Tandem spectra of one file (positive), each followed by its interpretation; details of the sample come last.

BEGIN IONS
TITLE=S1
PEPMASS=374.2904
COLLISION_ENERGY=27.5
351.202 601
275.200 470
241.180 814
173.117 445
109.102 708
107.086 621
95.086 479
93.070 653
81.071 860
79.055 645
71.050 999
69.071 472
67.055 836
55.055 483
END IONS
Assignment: Ion C20H40NO5+, likely [M+NH4]+ of C20H36O5; structure open. (p = 0.84).
Assigned peaks: 55.055 C4H7+; 67.055 C5H7+; 69.071 C5H9+; 71.050 C4H7O+; 79.055 C6H7+; 81.071 C6H9+; 93.070 C7H9+; 95.086 C7H11+; 107.086 C8H11+; 109.102 C8H13+; 173.117 C9H17O3+; 241.180 C14H25O3+

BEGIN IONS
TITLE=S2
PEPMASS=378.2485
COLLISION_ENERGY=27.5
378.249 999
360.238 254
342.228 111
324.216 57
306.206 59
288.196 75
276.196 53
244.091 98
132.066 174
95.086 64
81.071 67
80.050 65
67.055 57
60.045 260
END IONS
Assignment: Tentatively O=C(CCCO)CCCCC(O)CCCC(O)C1NC(CO)C(O)C1O or a related isomer (C18H35NO7, [M+H]+). (p = 0.51).
Assigned peaks: 60.045 C2H6NO+; 67.055 C5H7+; 80.050 C5H6N+; 81.071 C6H9+; 95.086 C7H11+; 132.066 C5H10NO3+; 276.196 C17H26NO2+; 288.196 C18H26NO2+ (loss of H10O5); 306.206 C18H28NO3+ (loss of H8O4); 342.228 C18H32NO5+ (loss of 2 H2O); 360.238 C18H34NO6+ (loss of H2O); 378.249 C18H36NO7+ precursor

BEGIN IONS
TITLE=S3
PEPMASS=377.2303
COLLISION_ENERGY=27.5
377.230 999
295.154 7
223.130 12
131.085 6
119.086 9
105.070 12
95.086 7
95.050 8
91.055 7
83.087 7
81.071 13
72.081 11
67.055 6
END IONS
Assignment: Ion formula probably C20H34NaO5+. (p = 0.81).
Assigned peaks: 67.055 C5H7+; 81.071 C6H9+; 83.087 C6H11+; 91.055 C7H7+; 95.050 C6H7O+; 95.086 C7H11+; 105.070 C8H9+; 119.086 C9H11+; 131.085 C10H11+; 223.130 C11H20NaO3+; 377.230 C20H34NaO5+ precursor

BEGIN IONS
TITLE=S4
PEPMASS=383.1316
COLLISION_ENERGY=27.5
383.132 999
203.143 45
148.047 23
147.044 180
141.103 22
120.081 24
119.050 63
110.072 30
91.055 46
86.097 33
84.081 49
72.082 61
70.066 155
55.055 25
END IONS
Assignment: Fragments with one fitting formula: 141.103 C7H13N2O+, 120.081 C8H10N+, 110.072 C5H8N3+, 91.055 C7H7+, 86.097 C5H12N+, 84.081 C5H10N+. No confident formula. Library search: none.

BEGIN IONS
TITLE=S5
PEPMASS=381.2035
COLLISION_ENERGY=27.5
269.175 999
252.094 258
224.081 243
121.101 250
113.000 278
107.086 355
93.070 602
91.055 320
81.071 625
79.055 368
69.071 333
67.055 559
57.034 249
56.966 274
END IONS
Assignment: Fragments with one fitting formula: 121.101 C9H13+, 107.086 C8H11+, 93.070 C7H9+, 91.055 C7H7+, 81.071 C6H9+. Tentative formulas, best first: C17H34O7P+, score 0.45. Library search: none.

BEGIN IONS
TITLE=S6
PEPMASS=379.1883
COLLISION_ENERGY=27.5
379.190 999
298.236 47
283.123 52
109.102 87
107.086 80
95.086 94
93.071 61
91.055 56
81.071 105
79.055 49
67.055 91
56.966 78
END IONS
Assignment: Ion formula probably C22H28NaO4+. (p = 0.74).
Assigned peaks: 67.055 C5H7+; 79.055 C6H7+; 81.071 C6H9+; 91.055 C7H7+; 93.071 C7H9+; 95.086 C7H11+; 107.086 C8H11+; 109.102 C8H13+; 379.190 C22H28NaO4+ precursor

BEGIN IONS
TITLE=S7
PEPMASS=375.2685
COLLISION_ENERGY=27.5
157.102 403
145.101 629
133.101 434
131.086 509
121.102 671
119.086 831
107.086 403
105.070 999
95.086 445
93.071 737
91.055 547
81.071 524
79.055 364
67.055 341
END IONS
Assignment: Ion formula probably C27H35O+. (p = 0.74).
Chance of each structure: 3-hydroxy-10'-apo-alpha-carotenal, CC(C=CC=O)=CC=CC=C(C)C=CC=C(C)C=CC1C(C)=CC(O)CC1(C)C as [M+H-H2O]+ (13%); CC(C=CC=O)=CC=CC=C(C)C=CC=C(C)C=CC1C(C)=CC=CC1(C)C as [M+H]+ (in silico) (9%); not listed (78%)
Assigned peaks: 67.055 C5H7+; 79.055 C6H7+; 81.071 C6H9+; 91.055 C7H7+; 93.071 C7H9+; 95.086 C7H11+; 105.070 C8H9+; 107.086 C8H11+; 119.086 C9H11+; 121.102 C9H13+; 131.086 C10H11+; 133.101 C10H13+; 145.101 C11H13+; 157.102 C12H13+

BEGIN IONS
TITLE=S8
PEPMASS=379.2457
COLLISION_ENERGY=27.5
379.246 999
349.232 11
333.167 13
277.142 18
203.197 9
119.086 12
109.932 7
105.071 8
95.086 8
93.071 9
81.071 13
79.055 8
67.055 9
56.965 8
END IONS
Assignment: Ion formula probably C20H36NaO5+. (p = 0.76).
Chance of each structure for C20H36O5 [M+Na]+: PGF1alpha (LMFA03010137), CCCCCC(O)C=CC1C(O)CC(O)C1CCCCCCC(=O)O (18%); not listed (82%)
Assigned peaks: 67.055 C5H7+; 79.055 C6H7+; 81.071 C6H9+; 93.071 C7H9+; 95.086 C7H11+; 105.071 C8H9+; 119.086 C9H11+; 277.142 C14H22NaO4+; 379.246 C20H36NaO5+ precursor

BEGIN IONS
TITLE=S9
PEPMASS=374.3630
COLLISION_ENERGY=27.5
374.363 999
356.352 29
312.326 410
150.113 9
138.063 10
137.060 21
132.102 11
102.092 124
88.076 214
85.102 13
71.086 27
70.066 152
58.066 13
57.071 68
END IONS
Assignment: Ion formula C22H48NO3+; adduct and structure open. (p = 1.00).
Assigned peaks: 57.071 C4H9+; 70.066 C4H8N+; 71.086 C5H11+; 88.076 C4H10NO+; 102.092 C5H12NO+; 374.363 C22H48NO3+ precursor

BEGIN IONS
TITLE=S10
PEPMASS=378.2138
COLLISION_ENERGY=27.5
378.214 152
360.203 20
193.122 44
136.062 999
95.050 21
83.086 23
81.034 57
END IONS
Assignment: Ion formula probably C18H28N5O4+. (p = 0.70).
Chance of each structure for C18H27N5O4 [M+H]+: COC(=O)CCCCCCCC1OC(n2cnc3c(N)ncnc32)CC1O (in silico) (13%); not listed (87%)
Assigned peaks: 81.034 C5H5O+; 136.062 C5H6N5+; 193.122 C12H17O2+; 378.214 C18H28N5O4+ precursor

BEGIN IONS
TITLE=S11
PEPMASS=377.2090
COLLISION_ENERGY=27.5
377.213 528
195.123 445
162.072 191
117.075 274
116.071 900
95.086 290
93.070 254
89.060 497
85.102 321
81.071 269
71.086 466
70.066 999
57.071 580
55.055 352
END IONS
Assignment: Fragments with one fitting formula: 116.071 C5H10NO2+, 95.086 C7H11+, 93.070 C7H9+, 89.060 C4H9O2+, 85.102 C6H13+. No confident formula. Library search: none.

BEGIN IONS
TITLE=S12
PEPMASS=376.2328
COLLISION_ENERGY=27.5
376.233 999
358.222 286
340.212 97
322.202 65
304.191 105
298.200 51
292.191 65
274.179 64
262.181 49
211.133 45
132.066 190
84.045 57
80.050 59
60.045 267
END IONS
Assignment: Ion C18H34NO7+, likely [M+H]+ of C18H33NO7; structure open. (p = 0.92).
Assigned peaks: 60.045 C2H6NO+; 80.050 C5H6N+; 84.045 C4H6NO+; 132.066 C5H10NO3+; 262.181 C16H24NO2+; 292.191 C17H26NO3+ (loss of CH8O4); 304.191 C18H26NO3+ (loss of H8O4); 322.202 C18H28NO4+ (loss of 3 H2O); 340.212 C18H30NO5+ (loss of 2 H2O); 376.233 C18H34NO7+ precursor

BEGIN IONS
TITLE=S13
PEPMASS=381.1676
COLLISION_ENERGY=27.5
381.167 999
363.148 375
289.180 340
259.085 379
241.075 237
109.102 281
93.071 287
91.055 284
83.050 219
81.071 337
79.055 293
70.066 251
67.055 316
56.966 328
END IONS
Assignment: Fragments with one fitting formula: 109.102 C8H13+, 93.071 C7H9+, 91.055 C7H7+, 81.071 C6H9+. No confident formula. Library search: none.

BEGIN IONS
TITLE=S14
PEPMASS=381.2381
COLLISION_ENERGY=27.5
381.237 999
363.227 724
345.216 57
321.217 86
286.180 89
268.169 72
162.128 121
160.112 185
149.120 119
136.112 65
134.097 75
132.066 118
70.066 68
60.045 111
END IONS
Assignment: Ion C20H33N2O5+, likely [M+H]+ of C20H32N2O5; structure open. (p = 0.73).
Assigned peaks: 60.045 C2H6NO+; 70.066 C4H8N+; 132.066 C5H10NO3+; 134.097 C9H12N+; 136.112 C9H14N+; 149.120 C10H15N+•; 160.112 C11H14N+; 162.128 C11H16N+; 268.169 C18H22NO+; 286.180 C18H24NO2+ (loss of C2H9NO3); 321.217 C18H29N2O3+ (loss of C2H4O2); 381.237 C20H33N2O5+ precursor

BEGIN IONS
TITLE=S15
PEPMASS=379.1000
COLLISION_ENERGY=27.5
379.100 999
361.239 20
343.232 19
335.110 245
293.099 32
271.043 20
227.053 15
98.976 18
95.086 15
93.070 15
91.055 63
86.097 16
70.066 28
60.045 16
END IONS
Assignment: Neutral losses: CO2 to 335.110. Fragments with one fitting formula: 95.086 C7H11+, 93.070 C7H9+, 91.055 C7H7+, 86.097 C5H12N+, 70.066 C4H8N+. No confident formula. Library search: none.

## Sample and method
Organism listed for the study: Broussonetia papyrifera
Instrument: Q Exactive
Project: Reference metabolome of Broussonetia papyrifera, several tissues, redundant spectra removed
